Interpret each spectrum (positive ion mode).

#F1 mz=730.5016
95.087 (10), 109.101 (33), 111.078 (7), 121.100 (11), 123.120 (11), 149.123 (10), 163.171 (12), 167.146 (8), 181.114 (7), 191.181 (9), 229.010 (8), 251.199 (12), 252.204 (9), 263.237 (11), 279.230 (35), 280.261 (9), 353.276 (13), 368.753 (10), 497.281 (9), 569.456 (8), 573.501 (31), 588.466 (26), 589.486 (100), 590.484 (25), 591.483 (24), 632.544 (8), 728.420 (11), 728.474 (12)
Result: C39H73NO9P+; most likely C39H72NO9P as [M+H]+. No structure assigned. Likely class: Glycerophospholipids. Confidence 0.75. Retention time: 484 s.
Annotated peaks: 109.101 C8H13+; 191.181 C14H23+; 229.010 C5H10O8P+; 263.237 C18H31O+; 279.230 C18H31O2+; 573.501 C34H70O4P+; 588.466 C36H62NO5+; 589.486 C37H65O5+

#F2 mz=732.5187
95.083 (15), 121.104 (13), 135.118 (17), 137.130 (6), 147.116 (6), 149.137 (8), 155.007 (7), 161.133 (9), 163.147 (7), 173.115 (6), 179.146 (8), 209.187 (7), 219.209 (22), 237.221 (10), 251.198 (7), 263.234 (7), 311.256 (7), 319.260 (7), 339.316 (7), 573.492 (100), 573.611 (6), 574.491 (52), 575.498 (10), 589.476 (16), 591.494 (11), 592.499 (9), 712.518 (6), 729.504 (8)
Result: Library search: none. No confident formula. Fragments with one fitting formula: 161.133 C12H17+, 135.118 C10H15+. Retention time: 477 s.

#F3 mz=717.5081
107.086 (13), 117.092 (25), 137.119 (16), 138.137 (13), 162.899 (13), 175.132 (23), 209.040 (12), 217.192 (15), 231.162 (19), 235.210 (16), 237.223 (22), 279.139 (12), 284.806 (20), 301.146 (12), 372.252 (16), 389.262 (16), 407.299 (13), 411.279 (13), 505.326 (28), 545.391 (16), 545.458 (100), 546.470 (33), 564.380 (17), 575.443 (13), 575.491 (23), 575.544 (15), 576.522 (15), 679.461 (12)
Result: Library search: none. No confident formula. Fragments with one fitting formula: 117.092 C6H13O2+, 107.086 C8H11+. Retention time: 506 s.

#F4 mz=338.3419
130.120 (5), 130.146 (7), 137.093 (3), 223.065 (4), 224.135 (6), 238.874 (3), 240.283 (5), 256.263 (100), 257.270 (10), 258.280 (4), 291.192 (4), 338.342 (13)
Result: Best ion formula, uncertain: C22H44NO+. Confidence 0.81. Retention time: 500 s.
Annotated peaks: 256.263 C16H34NO+; 258.280 C16H36NO+; 338.342 precursor
Possible structures for C22H43NO [M+H]+ (probability): 18% N-cyclohexylhexadecanamide, CCCCCCCCCCCCCCCC(=O)NC1CCCCC1; 82% not listed

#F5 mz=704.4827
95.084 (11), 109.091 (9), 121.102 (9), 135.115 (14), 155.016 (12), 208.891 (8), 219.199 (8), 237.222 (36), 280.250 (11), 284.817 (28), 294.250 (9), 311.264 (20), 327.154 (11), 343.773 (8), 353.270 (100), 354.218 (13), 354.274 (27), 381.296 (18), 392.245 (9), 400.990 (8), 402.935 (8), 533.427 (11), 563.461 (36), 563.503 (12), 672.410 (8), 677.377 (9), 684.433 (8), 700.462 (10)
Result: Best ion formula, uncertain: C37H71NO9P+. Confidence 0.56. Retention time: 499 s.
Annotated peaks: 95.084 C7H11+; 121.102 C9H13+; 237.222 C16H29O+; 327.154 C13H28O7P+; 353.270 C21H37O4+; 354.218 C19H33NO3P+; 563.461 C35H64O3P+; 563.503 C36H67O4+
Possible structures for C37H70NO9P [M+H]+ (probability): 4% CCCCCCCCCC=CCCCCC(=O)OC(COC(C)=O)COP(=O)(O)OCCNC(=O)CCCCCCCCCCCCC; 4% CCCCCCCCCC=CCCCCC(=O)OCC(COP(=O)(O)OCCNC(=O)CCCCCCCCCCCCC)OC(C)=O; 3% CCCCCCC=CCCCCCCCC(=O)OCC(COP(=O)(O)OCCNC(=O)CCCCCCCCCCCCC)OC(C)=O; 89% not listed

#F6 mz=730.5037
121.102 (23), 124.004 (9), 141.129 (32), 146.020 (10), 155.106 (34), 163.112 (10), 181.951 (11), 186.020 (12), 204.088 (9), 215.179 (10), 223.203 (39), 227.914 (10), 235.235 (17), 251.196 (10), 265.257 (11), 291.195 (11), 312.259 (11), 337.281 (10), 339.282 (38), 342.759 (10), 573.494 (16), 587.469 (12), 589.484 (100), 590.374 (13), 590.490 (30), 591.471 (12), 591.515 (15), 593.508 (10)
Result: Best ion formula, uncertain: C39H73NO9P+. Likely class: Glycerophospholipids. Confidence 0.80. Retention time: 492 s.
Annotated peaks: 121.102 C9H13+; 146.020 CH9NO5P+; 155.106 C9H15O2+; 163.112 C11H15O+; 204.088 C8H14NO5+; 215.179 C16H23+; 291.195 C18H27O3+; 587.469 C37H63O5+; 589.484 C37H65O5+; 593.508 C37H70O3P+

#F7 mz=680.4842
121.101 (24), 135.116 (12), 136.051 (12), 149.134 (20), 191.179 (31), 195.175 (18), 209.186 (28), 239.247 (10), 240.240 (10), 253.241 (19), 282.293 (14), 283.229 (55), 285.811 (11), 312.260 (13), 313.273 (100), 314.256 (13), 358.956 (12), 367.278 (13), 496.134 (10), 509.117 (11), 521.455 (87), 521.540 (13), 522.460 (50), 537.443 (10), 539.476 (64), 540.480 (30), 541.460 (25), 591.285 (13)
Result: Best ion formula, uncertain: C35H71NO9P+. Confidence 0.58. Retention time: 479 s.
Annotated peaks: 121.101 C9H13+; 135.116 C10H15+; 149.134 C11H17+; 191.179 C14H23+; 195.175 C13H23O+; 313.273 C19H37O3+; 521.455 C33H61O4+; 537.443 C33H62O3P+

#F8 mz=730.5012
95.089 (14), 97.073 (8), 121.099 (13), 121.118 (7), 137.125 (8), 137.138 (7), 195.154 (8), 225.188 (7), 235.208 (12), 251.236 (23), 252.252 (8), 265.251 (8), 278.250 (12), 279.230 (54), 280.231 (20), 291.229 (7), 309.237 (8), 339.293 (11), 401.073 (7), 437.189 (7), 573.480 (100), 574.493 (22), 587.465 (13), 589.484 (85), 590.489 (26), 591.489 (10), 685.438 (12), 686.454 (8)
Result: A weak lead: PE 34:3;O, C39H72NO9P, [M+H]+. Confidence 0.69. Retention time: 486 s.
Annotated peaks: 251.236 C17H31O+; 265.251 C18H33O+; 278.250 C18H32NO+; 574.493 C33H69NO4P+; 587.465 C37H63O5+; 589.484 C37H65O5+

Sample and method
Species: Vibrio mediterranei
MS platform: maXis
Sample metadata: material: bacterial culture; treatment: monoculture; setting: 20 °C; method: C18 reversed phase, ESI positive, maXis Q-TOF
Study: Metabolomes from O. patagonica - V. mediterranei - V. coralliilyticus co-cultures
